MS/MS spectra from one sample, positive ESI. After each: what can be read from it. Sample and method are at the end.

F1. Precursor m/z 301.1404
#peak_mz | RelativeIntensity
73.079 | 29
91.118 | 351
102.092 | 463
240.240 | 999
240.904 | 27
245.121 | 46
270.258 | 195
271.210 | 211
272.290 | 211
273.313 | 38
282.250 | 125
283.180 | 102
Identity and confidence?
Best ion formula, uncertain: C16H22NaO4+. This scan alone may not settle the call. Some main peaks are unassigned, so the spectrum may be mixed. Elutes at 9.1 min.

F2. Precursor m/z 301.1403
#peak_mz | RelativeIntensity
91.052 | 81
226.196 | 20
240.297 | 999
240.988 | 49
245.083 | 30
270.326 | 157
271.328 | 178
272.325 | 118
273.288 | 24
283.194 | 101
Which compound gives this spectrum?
Best ion formula, uncertain: C16H22NaO4+. This scan alone may not settle the call. Some main peaks are unassigned, so the spectrum may be mixed. Elutes at 9.3 min.

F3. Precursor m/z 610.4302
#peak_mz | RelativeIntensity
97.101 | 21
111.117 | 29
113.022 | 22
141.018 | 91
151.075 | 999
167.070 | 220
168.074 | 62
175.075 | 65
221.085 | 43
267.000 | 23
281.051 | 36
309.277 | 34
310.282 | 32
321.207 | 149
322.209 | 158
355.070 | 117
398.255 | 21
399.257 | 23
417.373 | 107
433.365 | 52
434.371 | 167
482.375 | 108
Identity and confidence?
Ion C34H60NO8+, likely [M+NH4]+ of C34H56O8; structure open. Class: Prenol lipids. Elutes at 9.4 min.
Assigned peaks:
- m/z 141.018 C6H5O4+
- m/z 151.075 C9H11O2+
- m/z 167.070 C9H11O3+
- m/z 175.075 C11H11O2+
- m/z 321.207 C19H29O4+
- m/z 417.373 C28H49O2+
- m/z 482.375 C32H50O3+•
Possible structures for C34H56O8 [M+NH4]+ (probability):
- 14% Cc1c(OC2OC(C(=O)O)C(O)C(O)C2O)cc2c(c1C)OC(C)(CCCC(C)CCCC(C)CCCC(C)C)CC2 (in silico)
- 86% none of these

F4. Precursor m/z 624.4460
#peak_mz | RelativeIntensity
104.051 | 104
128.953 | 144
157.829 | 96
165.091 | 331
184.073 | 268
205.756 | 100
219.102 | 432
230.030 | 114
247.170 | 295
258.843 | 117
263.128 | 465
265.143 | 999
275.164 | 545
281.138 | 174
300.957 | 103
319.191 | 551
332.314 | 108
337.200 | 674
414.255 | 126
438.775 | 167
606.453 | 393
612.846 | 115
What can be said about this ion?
Best ion formula, uncertain: C35H62NO8+. This scan alone may not settle the call. Elutes at 9.6 min.
Assigned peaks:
- m/z 165.091 C10H13O2+
- m/z 184.073 C9H12O4+•
- m/z 219.102 C13H15O3+
- m/z 247.170 C16H23O2+
- m/z 263.128 C15H19O4+
- m/z 265.143 C15H21O4+
- m/z 275.164 C17H23O3+
- m/z 281.138 C15H21O5+
- m/z 319.191 C19H27O4+
- m/z 337.200 C19H29O5+

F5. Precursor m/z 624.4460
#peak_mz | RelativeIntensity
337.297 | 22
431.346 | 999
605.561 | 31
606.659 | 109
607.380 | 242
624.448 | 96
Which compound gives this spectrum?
Best ion formula, uncertain: C35H62NO8+. This scan alone may not settle the call. Elutes at 9.6 min.

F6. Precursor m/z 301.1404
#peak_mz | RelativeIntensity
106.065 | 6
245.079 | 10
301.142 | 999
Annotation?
Ion C16H22NaO4+, likely [M+Na]+ of C16H22O4; structure open. Class: Benzene and substituted derivatives. This ion alone may not settle the call. Elutes at 9.7 min.
Assigned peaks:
- m/z 245.079 C12H14NaO4+ (loss of C4H8)
- m/z 301.142 C16H22NaO4+ (precursor)

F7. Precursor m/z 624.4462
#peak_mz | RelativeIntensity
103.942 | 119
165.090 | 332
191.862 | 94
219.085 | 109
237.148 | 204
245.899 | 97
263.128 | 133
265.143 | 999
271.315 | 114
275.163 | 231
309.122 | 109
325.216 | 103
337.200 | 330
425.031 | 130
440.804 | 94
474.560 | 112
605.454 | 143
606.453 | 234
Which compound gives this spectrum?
Best ion formula, uncertain: C35H62NO8+. Elutes at 9.7 min.
Assigned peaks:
- m/z 165.090 C10H13O2+
- m/z 237.148 C14H21O3+
- m/z 263.128 C15H19O4+
- m/z 265.143 C15H21O4+
- m/z 275.163 C17H23O3+
- m/z 325.216 C22H29O2+
- m/z 337.200 C19H29O5+

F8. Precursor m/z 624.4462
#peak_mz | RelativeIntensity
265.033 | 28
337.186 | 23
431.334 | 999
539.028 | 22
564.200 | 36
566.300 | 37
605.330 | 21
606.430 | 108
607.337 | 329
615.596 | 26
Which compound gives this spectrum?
Best ion formula, uncertain: C35H62NO8+. This scan alone may not settle the call. Elutes at 9.7 min.

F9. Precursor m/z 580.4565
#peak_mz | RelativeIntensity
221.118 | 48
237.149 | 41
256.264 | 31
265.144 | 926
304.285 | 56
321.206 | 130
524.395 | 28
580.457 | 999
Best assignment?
Best ion formula, uncertain: C34H62NO6+. This scan alone may not settle the call. Elutes at 9.8 min.
Assigned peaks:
- m/z 221.118 C13H17O3+
- m/z 237.149 C14H21O3+
- m/z 265.144 C15H21O4+
- m/z 304.285 C17H38NO3+
- m/z 321.206 C19H29O4+
- m/z 580.457 C34H62NO6+ (precursor)

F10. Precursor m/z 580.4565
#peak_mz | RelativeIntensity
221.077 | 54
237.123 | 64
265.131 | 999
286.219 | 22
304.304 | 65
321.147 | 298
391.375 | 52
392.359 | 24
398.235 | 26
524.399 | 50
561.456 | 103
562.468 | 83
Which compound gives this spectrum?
Best ion formula, uncertain: C34H62NO6+. This scan alone may not settle the call. Elutes at 9.8 min.
Assigned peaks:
- m/z 265.131 C14H19NO4+•

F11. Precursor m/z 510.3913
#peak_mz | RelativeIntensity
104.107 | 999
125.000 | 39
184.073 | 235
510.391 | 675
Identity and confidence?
Likely the lipid LPC O-18:0 (C26H56NO6P, [M+H]+). Elutes at 9.9 min.
Assigned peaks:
- m/z 104.107 C5H14NO+
- m/z 184.073 C5H15NO4P+
- m/z 510.391 C26H57NO6P+ (precursor)

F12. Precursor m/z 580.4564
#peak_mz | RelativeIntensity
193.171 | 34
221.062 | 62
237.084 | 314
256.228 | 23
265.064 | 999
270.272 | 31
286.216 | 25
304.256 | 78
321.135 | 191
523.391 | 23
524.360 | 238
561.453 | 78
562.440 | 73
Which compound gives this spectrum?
Best ion formula, uncertain: C34H62NO6+. This scan alone may not settle the call. Elutes at 10.1 min.

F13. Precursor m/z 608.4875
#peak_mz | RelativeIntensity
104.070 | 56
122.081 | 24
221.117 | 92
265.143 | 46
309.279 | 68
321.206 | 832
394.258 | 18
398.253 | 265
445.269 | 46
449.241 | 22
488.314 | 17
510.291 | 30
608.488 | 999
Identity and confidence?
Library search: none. Ranked ion formulas (unconfirmed): C36H66NO6+, score 0.85. If C36H66NO6+: fragment formulas: 398.253 C21H36NO6+, 321.206 C19H29O4+, 309.279 C20H37O2+, 265.143 C15H21O4+, 221.117 C13H17O3+. Elutes at 10.1 min.

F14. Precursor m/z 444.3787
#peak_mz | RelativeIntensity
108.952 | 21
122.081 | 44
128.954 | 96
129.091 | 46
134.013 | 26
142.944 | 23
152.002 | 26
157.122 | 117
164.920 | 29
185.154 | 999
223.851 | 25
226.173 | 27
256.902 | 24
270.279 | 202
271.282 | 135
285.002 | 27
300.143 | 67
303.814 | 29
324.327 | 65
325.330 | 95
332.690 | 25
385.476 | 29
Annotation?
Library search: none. Ranked ion formulas (unconfirmed): C24H50N3O4+, score 0.25. Low-mass fragments fit 157.122 C9H17O2+. Elutes at 10.2 min.

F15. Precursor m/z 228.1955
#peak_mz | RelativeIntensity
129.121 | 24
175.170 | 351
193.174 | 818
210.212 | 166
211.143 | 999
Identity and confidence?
Best ion formula, uncertain: C13H26NO2+. This scan alone may not settle the call. Some main peaks are unassigned, so the spectrum may be mixed. Elutes at 10.2 min.

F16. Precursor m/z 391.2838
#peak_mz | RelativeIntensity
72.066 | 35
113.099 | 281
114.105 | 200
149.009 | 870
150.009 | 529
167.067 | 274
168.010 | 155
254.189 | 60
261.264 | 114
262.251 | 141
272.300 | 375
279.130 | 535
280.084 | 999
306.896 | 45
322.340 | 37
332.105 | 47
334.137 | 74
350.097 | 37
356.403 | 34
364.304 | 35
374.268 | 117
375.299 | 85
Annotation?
Composition C24H39O4+; not identified further. This scan alone may not settle the call. Some main peaks are unassigned, so the spectrum may be mixed. Elutes at 10.3 min.

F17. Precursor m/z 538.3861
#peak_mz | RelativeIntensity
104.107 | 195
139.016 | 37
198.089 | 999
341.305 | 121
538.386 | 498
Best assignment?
Ion C27H57NO7P+, likely [M+H]+ of C27H56NO7P; structure open. Elutes at 10.4 min.
Assigned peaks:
- m/z 104.107 C5H14NO+
- m/z 198.089 C6H17NO4P+
- m/z 341.305 C21H41O3+
- m/z 538.386 C27H57NO7P+ (precursor)
Possible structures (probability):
- 7% CCCCCCCCCCCCCCCCOCC(COP(=O)([O-])OCCC[N+](C)(C)C)OC(C)=O as [M+H]+
- 4% CCCCCCCCCCCCCCCCOCC(COP(=O)(OC)OCC[N+](C)(C)C)OC(C)=O as [M]+
- 4% CCCCCCCCCCCCCCCCCC(=O)OCC(O)COP(=O)([O-])OCCC[N+](C)(C)C as [M+H]+
- 85% none of these

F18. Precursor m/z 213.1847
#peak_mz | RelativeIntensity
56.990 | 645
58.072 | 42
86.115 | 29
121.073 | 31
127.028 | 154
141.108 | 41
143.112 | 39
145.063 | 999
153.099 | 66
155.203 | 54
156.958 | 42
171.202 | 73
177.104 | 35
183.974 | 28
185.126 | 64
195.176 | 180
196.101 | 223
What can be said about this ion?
Composition C13H25O2+; not identified further. This scan alone may not settle the call. Some main peaks are unassigned, so the spectrum may be mixed. Elutes at 10.5 min.

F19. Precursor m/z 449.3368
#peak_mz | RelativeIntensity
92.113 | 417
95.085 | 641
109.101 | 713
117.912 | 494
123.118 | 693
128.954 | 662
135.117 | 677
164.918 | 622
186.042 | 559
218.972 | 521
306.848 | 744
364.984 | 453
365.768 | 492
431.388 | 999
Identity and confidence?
Best ion formula, uncertain: C26H45N2O4+. This scan alone may not settle the call. Elutes at 10.7 min.

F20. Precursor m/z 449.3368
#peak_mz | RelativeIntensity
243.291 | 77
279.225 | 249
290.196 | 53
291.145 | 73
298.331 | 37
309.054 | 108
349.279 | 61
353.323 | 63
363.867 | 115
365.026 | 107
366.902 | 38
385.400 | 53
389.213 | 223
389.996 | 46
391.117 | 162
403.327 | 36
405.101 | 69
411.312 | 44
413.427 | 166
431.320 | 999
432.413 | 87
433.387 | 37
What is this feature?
Best ion formula, uncertain: C26H45N2O4+. This scan alone may not settle the call. Elutes at 10.8 min.

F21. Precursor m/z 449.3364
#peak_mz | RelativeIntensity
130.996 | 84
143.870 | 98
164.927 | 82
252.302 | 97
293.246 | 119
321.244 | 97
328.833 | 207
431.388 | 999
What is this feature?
Best ion formula, uncertain: C26H45N2O4+. This scan alone may not settle the call. Elutes at 10.9 min.

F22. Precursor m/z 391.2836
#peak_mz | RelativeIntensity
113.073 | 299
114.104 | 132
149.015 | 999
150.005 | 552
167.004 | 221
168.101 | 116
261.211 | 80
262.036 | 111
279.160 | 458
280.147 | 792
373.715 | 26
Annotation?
Composition C24H39O4+; not identified further. This scan alone may not settle the call. Some main peaks are unassigned, so the spectrum may be mixed. Elutes at 11.0 min.

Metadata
Sample origin: Homo sapiens
Sample: method: LC-MS positive mode, Orbitrap Velos, CSH column; extract: modified Folch chloroform/methanol; material: plasma
Dataset: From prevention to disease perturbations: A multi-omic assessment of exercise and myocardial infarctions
